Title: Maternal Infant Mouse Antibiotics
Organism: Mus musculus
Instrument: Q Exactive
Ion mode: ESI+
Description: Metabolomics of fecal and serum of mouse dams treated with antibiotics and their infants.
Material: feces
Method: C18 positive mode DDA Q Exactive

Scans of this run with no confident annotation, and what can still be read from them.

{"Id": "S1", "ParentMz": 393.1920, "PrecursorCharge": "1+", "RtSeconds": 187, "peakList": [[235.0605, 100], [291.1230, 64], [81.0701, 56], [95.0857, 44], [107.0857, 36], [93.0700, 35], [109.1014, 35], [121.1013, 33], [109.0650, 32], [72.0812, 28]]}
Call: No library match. No formula scored well. By mass alone: 109.1014 C8H13+, 109.0650 C7H9O+, 107.0857 C8H11+, 95.0857 C7H11+, 93.0700 C7H9+, 81.0701 C6H9+, 72.0812 C4H10N+.

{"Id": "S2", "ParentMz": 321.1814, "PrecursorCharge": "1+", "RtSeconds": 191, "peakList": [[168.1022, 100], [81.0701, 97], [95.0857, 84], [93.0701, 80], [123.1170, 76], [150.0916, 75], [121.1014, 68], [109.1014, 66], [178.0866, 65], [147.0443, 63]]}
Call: C17H25N2O4+; most likely C17H24N2O4 as [M+H]+. No structure assigned. A better scan would help confirm this. Estimated probability 0.86.
Peaks:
- m/z 81.0701 C6H9+
- m/z 93.0701 C7H9+
- m/z 95.0857 C7H11+
- m/z 109.1014 C8H13+
- m/z 123.1170 C9H15+
- m/z 147.0443 C9H7O2+
- m/z 150.0916 C9H12NO+
- m/z 168.1022 C9H14NO2+
- m/z 178.0866 C10H12NO2+

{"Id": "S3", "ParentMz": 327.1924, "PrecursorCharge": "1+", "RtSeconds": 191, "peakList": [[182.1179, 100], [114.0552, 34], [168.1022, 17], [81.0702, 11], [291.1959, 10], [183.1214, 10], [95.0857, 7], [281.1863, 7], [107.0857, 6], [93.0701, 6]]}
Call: Ion formula probably C16H27N2O5+. Estimated probability 0.68.
Peaks:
- m/z 81.0702 C6H9+
- m/z 93.0701 C7H9+
- m/z 95.0857 C7H11+
- m/z 107.0857 C8H11+
- m/z 114.0552 C5H8NO2+
- m/z 168.1022 C9H14NO2+
- m/z 182.1179 C10H16NO2+
- m/z 281.1863 C15H25N2O3+

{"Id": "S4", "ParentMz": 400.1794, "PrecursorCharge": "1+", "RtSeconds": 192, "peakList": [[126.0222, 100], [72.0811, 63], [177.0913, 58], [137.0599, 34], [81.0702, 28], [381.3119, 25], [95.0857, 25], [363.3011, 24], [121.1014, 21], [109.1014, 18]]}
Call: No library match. Candidate ion formulas, none certain: C19H30NO6S+ (86% of fragment height). If C19H30NO6S+: peaks explained: 177.0913 C11H13O2+, 137.0599 C8H9O2+, 126.0222 C2H8NO3S+, 109.1014 C8H13+, 95.0857 C7H11+, 81.0702 C6H9+, 72.0811 C4H10N+.

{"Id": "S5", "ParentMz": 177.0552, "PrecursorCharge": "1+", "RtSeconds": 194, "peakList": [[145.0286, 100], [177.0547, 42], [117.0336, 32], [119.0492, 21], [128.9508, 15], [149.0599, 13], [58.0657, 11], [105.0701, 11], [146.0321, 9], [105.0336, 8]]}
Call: C10H9O3+; most likely C10H8O3 as [M+H]+. No structure assigned. Estimated probability 0.86.
Peaks:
- m/z 105.0336 C7H5O+
- m/z 105.0701 C8H9+
- m/z 117.0336 C8H5O+
- m/z 119.0492 C8H7O+
- m/z 145.0286 C9H5O2+
- m/z 149.0599 C9H9O2+
- m/z 177.0547 C10H9O3+ (precursor)

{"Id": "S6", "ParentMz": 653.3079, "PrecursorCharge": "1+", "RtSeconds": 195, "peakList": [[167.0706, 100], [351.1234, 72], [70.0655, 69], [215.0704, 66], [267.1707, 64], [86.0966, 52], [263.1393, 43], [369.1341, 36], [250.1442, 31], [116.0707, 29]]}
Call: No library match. Candidate ion formulas, none certain: C35H45N2O10+ (92% of fragment height). By mass alone: 167.0706 C9H11O3+, 116.0707 C5H10NO2+, 86.0966 C5H12N+, 70.0655 C4H8N+.

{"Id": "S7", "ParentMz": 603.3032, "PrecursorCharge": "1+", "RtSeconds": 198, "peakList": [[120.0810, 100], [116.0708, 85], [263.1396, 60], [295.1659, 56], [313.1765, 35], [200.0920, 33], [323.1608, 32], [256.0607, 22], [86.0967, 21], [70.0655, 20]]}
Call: C30H43N4O9+; most likely C30H42N4O9 as [M+H]+. No structure assigned. Estimated probability 0.89.
Peaks:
- m/z 70.0655 C4H8N+
- m/z 86.0967 C5H12N+
- m/z 116.0708 C5H10NO2+
- m/z 120.0810 C8H10N+
- m/z 200.0920 C9H14NO4+
- m/z 256.0607 C14H10NO4+
- m/z 263.1396 C14H19N2O3+
- m/z 295.1659 C15H23N2O4+
- m/z 313.1765 C15H25N2O5+
- m/z 323.1608 C16H23N2O5+

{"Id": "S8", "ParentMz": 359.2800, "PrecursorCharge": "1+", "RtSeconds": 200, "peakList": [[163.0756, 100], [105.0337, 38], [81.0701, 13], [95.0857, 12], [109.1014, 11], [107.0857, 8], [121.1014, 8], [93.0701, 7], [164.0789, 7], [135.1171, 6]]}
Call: Ion formula probably C20H39O5+. Estimated probability 0.54.
Peaks:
- m/z 81.0701 C6H9+
- m/z 93.0701 C7H9+
- m/z 95.0857 C7H11+
- m/z 105.0337 C7H5O+
- m/z 107.0857 C8H11+
- m/z 109.1014 C8H13+
- m/z 163.0756 C10H11O2+
